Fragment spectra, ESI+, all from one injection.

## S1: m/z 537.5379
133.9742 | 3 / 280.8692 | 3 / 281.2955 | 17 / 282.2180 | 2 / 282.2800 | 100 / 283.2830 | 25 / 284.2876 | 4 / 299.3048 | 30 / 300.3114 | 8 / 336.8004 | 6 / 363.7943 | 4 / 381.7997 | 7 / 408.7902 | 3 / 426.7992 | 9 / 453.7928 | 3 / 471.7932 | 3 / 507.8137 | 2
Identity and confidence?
Tentatively N-[2-(hexadecanoylamino)ethyl]hexadecanamide, CCCCCCCCCCCCCCCC(=O)NCCNC(=O)CCCCCCCCCCCCCCC or a related isomer (C34H68N2O2, [M+H]+). RT 11.4 min.
Fragment ions: 299.3048 = C18H39N2O+ | 282.2800 = C18H36NO+ | 281.2955 = C18H37N2+
Structure candidates for C34H68N2O2 [M+H]+, most likely first: N-[2-(hexadecanoylamino)ethyl]hexadecanamide, CCCCCCCCCCCCCCCC(=O)NCCNC(=O)CCCCCCCCCCCCCCC 0.66 | other 0.34

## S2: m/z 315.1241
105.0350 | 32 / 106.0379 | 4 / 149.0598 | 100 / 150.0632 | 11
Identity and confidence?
Likely Diethylene glycol dibenzoate, O=C(OCCOCCOC(=O)c1ccccc1)c1ccccc1 or a close isomer (C18H18O5, [M+H]+). RT 10.4 min.
Fragment ions: 105.0350 = C7H5O+
Structure candidates for C18H18O5 [M+H]+, most likely first: Diethylene glycol dibenzoate, O=C(OCCOCCOC(=O)c1ccccc1)c1ccccc1 0.42 | other 0.58

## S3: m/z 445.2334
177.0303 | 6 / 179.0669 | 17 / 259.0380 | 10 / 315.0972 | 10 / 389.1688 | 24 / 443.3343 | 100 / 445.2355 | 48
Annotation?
Tentative composition C20H39NaO7P+. RT 10.7 min.

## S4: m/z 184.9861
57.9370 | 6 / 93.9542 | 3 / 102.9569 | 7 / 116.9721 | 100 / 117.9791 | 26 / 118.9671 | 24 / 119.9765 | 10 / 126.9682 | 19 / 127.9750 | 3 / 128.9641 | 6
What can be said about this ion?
Reads as inorganic or metal-containing ion. RT 11.2 min.

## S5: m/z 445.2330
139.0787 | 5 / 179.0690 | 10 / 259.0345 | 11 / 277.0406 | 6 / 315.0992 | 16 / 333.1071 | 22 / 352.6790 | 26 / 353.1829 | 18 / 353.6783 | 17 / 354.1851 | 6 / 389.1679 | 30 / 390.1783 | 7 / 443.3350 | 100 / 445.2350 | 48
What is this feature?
Tentative composition C20H39NaO7P+. RT 11.3 min.

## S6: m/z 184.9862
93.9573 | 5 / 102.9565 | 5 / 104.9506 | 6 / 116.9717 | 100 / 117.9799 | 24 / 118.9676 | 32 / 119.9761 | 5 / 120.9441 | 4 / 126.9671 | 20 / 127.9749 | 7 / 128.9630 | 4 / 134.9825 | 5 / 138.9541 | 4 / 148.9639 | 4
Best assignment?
Reads as inorganic or metal-containing ion. RT 10.7 min.

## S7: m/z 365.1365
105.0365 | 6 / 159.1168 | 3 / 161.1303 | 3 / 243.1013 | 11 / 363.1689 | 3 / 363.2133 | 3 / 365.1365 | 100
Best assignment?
Tentatively Di(propylene glycol) dibenzoate, CC(COCC(C)OC(=O)c1ccccc1)OC(=O)c1ccccc1 or a related isomer (C20H22O5, [M+Na]+). RT 10.7 min.

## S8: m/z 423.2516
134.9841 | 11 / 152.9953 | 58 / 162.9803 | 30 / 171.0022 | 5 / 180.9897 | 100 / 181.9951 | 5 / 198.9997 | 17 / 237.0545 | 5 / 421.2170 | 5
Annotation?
C20H40O7P+; most likely C20H39O7P as [M+H]+. No structure assigned. This scan alone may not settle the call. RT 10.5 min.
Fragment ions: 237.0545 = C8H14O6P+ (C12H26O lost) | 198.9997 = C4H8O7P+ | 180.9897 = C4H6O6P+ | 162.9803 = C4H4O5P+ | 152.9953 = C3H6O5P+ | 134.9841 = C3H4O4P+
Structure candidates for C20H39O7P [M+H]+, most likely first: dibutyl 2-dibutoxyphosphorylbutanedioate, CCCCOC(=O)CC(C(=O)OCCCC)P(=O)(OCCCC)OCCCC 0.26 | (1,4-dioctoxy-1,4-dioxobutan-2-yl)phosphonic acid, CCCCCCCCOC(=O)CC(C(=O)OCCCCCCCC)P(=O)(O)O 0.10 | other 0.64

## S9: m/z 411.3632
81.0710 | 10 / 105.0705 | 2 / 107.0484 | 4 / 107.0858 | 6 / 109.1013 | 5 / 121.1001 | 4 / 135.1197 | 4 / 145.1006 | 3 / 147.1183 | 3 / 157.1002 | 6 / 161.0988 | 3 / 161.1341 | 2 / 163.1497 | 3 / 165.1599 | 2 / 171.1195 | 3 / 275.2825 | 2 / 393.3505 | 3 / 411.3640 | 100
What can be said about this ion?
Ion formula C29H47O+; adduct and structure open. Likely class: Steroids and steroid derivatives. This scan alone may not settle the call. RT 10.7 min.
Fragment ions: 411.3640 = C29H47O+ precursor | 393.3505 = C29H45+ (H2O lost) | 163.1497 = C12H19+ | 161.1341 = C12H17+ | 157.1002 = C12H13+ | 147.1183 = C11H15+ | 145.1006 = C11H13+ | 121.1001 = C9H13+ | 109.1013 = C8H13+ | 107.0858 = C8H11+ | 107.0484 = C7H7O+ | 105.0705 = C8H9+ | 81.0710 = C6H9+
Structure candidates, most likely first: Stigmasta-3,5-dien-7-one, CCC(CCC(C)C1CCC2C3C(=O)C=C4C=CCCC4(C)C3CCC12C)C(C)C as [M+H]+ 0.08 | CCC(CCC(C)C1CCC2C3CC=C4CC(=O)C=CC4(C)C3CCC12C)C(C)C as [M+H]+ 0.05 | 1alpha-Hydroxyvitamin D5, C=C1C(=CC=C2CCCC3(C)C2CCC3C(C)CCC(CC)C(C)C)CC(O)CC1O as [M+H-H2O]+ 0.03 | other 0.84

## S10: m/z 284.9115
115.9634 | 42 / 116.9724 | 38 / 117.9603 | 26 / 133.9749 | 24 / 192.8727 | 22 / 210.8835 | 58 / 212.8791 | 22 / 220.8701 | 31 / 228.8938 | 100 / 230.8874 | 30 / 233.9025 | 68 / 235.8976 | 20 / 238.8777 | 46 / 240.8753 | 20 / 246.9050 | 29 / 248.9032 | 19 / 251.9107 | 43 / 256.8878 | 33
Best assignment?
Reads as inorganic or metal-containing ion. RT 10.5 min.

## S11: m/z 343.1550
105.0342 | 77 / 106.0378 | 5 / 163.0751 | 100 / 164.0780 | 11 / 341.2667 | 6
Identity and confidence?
[M+H]+ of C20H22O5; best candidate, uncertain: Di(propylene glycol) dibenzoate, CC(COCC(C)OC(=O)c1ccccc1)OC(=O)c1ccccc1. RT 10.5 min.
Fragment ions: 163.0751 = C10H11O2+ (C10H12O3 lost) | 105.0342 = C7H5O+
Structure candidates for C20H22O5 [M+H]+, most likely first: Di(propylene glycol) dibenzoate, CC(COCC(C)OC(=O)c1ccccc1)OC(=O)c1ccccc1 0.61 | 2-(2-benzoyloxypropoxy)propyl benzoate, CC(COC(=O)c1ccccc1)OCC(C)OC(=O)c1ccccc1 0.11 | 3-(3-benzoyloxypropoxy)propyl benzoate, O=C(OCCCOCCCOC(=O)c1ccccc1)c1ccccc1 0.10 | 2-(1-benzoyloxypropan-2-yloxy)propyl benzoate, CC(COC(=O)c1ccccc1)OC(C)COC(=O)c1ccccc1 0.09 | other 0.09

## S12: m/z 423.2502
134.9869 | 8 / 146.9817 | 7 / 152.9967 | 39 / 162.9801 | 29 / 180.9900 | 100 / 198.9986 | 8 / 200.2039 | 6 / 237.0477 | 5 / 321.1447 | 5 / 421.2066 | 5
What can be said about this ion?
[M+H]+ of C20H39O7P; best candidate, uncertain: dibutyl 2-dibutoxyphosphorylbutanedioate, CCCCOC(=O)CC(C(=O)OCCCC)P(=O)(OCCCC)OCCCC. Likely class: Organic phosphonic acids and derivatives. RT 10.9 min.
Fragment ions: 321.1447 = C14H26O6P+ (C6H14O lost) | 198.9986 = C4H8O7P+ | 180.9900 = C4H6O6P+ | 162.9801 = C4H4O5P+ | 152.9967 = C3H6O5P+
Structure candidates for C20H39O7P [M+H]+, most likely first: dibutyl 2-dibutoxyphosphorylbutanedioate, CCCCOC(=O)CC(C(=O)OCCCC)P(=O)(OCCCC)OCCCC 0.63 | other 0.37

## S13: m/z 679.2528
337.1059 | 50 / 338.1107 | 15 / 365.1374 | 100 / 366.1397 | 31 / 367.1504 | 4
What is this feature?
Ranked ion formulas (unconfirmed): C40H39O10+ (score 0.17, explains 100%). RT 10.9 min.

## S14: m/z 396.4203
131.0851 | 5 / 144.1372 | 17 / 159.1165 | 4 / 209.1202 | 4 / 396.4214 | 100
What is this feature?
Likely N-octadecyloctanamide, CCCCCCCCCCCCCCCCCCNC(=O)CCCCCCC or a close isomer (C26H53NO, [M+H]+). Likely class: Fatty Acyls. This scan alone may not settle the call. RT 10.4 min.
Fragment ions: 396.4214 = C26H54NO+ precursor | 144.1372 = C8H18NO+
Structure candidates for C26H53NO [M+H]+, most likely first: N-octadecyloctanamide, CCCCCCCCCCCCCCCCCCNC(=O)CCCCCCC 0.72 | other 0.28

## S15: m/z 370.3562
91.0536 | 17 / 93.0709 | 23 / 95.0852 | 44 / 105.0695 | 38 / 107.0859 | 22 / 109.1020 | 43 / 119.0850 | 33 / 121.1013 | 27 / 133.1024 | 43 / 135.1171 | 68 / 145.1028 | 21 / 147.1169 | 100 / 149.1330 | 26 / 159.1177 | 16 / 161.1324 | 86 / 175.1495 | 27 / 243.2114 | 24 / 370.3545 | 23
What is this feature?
Tentative composition C27H45+. The selected precursor is its M+1 isotope peak. RT 10.5 min.

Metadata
Species: Homo sapiens
MS platform: maXis
Preparation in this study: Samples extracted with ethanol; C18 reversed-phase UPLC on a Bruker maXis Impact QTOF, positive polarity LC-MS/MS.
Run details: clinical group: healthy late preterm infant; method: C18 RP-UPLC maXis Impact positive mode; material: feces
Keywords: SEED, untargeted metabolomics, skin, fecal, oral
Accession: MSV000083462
